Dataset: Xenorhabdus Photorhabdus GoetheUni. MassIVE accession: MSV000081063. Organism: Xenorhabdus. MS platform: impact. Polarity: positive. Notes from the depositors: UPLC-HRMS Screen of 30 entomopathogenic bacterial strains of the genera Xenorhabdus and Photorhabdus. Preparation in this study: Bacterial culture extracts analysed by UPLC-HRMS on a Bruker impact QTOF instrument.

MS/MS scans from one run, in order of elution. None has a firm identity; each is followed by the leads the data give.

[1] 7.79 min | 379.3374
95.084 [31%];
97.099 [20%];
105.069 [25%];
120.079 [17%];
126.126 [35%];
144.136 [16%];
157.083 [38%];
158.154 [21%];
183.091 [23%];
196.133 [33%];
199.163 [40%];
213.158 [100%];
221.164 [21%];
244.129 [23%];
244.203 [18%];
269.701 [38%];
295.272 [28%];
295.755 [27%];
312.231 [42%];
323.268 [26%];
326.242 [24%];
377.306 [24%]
Low-mass fragments fit 158.154 C9H20NO+, 126.126 C8H16N+, 97.099 C7H13+.

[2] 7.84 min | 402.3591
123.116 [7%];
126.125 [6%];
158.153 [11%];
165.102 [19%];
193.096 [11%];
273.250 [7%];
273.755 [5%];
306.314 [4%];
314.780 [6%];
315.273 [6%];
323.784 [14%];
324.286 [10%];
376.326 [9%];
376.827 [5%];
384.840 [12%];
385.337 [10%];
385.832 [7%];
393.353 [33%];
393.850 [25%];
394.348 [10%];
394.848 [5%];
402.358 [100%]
Low-mass fragments fit 126.125 C8H16N+, 123.116 C9H15+.

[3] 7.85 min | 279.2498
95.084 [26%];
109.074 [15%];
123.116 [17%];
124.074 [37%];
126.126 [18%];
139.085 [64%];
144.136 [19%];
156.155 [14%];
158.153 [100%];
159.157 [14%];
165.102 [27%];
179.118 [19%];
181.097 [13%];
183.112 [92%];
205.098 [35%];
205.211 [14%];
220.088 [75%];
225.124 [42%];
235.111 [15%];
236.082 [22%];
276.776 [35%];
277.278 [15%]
Low-mass fragments fit 126.126 C8H16N+.

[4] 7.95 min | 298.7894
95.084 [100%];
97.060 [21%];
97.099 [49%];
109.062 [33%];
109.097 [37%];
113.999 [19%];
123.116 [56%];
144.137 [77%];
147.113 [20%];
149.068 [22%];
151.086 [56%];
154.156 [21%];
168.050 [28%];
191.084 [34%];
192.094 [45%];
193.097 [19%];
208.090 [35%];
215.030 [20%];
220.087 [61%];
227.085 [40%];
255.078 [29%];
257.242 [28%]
Low-mass fragments fit 97.099 C7H13+.

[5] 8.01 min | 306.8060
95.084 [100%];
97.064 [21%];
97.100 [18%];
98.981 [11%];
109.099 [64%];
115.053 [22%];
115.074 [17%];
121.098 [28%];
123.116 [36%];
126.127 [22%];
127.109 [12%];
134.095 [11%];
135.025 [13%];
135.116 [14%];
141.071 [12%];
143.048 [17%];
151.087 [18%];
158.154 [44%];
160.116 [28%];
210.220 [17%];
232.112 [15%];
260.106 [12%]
Low-mass fragments fit 97.100 C7H13+.

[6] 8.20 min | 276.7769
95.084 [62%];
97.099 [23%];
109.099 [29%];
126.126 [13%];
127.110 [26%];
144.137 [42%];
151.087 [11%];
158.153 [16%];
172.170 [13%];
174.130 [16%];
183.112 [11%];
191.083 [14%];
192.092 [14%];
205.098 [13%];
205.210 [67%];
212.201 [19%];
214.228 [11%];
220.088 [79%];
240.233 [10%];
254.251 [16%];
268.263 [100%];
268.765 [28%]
No confident match or formula.

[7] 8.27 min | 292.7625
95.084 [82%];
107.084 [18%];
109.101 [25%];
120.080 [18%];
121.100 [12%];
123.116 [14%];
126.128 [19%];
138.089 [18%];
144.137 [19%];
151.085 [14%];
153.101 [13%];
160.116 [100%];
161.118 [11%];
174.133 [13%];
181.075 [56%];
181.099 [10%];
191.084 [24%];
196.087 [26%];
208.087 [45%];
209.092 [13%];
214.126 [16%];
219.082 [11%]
Unassigned.

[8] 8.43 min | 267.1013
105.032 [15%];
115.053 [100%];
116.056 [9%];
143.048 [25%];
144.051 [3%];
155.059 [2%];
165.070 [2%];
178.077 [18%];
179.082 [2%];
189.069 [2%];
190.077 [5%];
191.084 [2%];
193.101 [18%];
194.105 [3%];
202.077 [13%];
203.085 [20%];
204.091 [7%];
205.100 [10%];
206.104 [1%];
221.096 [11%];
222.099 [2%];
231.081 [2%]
Best ion formula, uncertain: C17H15O3+. A better scan would help confirm this.
Peak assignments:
221.096 C16H13O+ (loss of CH2O2)
205.100 C16H13+ (loss of CH2O3)
203.085 C16H11+ (loss of CH2O2 + H2O)
193.101 C15H13+ (loss of C2H2O3)
143.048 C10H7O+
115.053 C9H7+
105.032 C7H5O+

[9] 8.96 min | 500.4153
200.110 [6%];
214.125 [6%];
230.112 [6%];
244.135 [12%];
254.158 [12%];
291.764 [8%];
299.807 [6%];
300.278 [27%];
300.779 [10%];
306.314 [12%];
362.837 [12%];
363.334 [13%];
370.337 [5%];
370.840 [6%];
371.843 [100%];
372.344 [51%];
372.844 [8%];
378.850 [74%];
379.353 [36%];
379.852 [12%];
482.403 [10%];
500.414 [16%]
Neutral losses: H2O to 482.403.

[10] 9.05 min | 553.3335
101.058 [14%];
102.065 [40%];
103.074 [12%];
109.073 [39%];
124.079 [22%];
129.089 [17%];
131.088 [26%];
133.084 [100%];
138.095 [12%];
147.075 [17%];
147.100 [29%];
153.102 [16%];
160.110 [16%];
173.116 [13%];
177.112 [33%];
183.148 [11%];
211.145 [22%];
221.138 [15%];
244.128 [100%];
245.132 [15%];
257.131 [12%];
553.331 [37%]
Low-mass fragments fit 153.102 C8H13N2O+.

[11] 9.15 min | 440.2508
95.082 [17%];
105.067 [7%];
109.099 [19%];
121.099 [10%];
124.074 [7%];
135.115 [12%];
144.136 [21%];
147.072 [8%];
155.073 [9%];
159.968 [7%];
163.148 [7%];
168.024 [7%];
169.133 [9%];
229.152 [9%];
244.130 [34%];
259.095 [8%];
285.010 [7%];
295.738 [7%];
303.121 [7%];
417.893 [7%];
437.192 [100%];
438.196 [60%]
Best ion formula, uncertain: C20H34N5O6+. The call may need more than this one scan. Some main peaks are unassigned, so the spectrum may be mixed.

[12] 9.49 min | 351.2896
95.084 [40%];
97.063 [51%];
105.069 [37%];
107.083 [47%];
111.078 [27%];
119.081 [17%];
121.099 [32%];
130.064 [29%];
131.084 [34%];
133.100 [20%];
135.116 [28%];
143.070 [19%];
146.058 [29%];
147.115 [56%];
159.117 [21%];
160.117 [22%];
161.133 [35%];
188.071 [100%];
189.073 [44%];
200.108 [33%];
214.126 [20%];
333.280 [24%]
Best ion formula, uncertain: C22H39O3+. The call may need more than this one scan.
Peak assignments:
159.117 C12H15+
147.115 C11H15+
143.070 C7H11O3+
135.116 C10H15+
133.100 C10H13+
131.084 C10H11+
121.099 C9H13+
111.078 C7H11O+
107.083 C8H11+
105.069 C8H9+
97.063 C6H9O+
95.084 C7H11+

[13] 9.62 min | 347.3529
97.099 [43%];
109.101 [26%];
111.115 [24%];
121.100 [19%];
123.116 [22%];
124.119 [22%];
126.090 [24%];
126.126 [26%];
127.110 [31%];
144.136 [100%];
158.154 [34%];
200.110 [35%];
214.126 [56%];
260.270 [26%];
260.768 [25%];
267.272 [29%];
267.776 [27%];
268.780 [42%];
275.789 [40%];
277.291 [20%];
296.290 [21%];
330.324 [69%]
Neutral losses: NH3 to 330.324. Low-mass fragments fit 126.126 C8H16N+, 111.115 C8H15+, 109.101 C8H13+, 97.099 C7H13+.

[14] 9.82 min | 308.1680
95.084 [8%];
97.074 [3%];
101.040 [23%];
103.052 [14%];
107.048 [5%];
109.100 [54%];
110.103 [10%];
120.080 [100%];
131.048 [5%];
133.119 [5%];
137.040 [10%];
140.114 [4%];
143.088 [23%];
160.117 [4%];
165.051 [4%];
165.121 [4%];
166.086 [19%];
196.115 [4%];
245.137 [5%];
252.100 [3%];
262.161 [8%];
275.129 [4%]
Tentative formulas, best first: C17H26NO2S+, score 0.29.

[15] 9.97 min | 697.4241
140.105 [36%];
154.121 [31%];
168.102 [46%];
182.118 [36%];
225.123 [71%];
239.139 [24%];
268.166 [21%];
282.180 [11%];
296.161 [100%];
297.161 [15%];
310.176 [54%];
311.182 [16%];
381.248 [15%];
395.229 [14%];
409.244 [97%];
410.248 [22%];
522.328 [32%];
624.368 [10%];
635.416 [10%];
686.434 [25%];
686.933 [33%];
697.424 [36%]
Tentative formulas, best first: C43H57N2O6+, score 0.09.
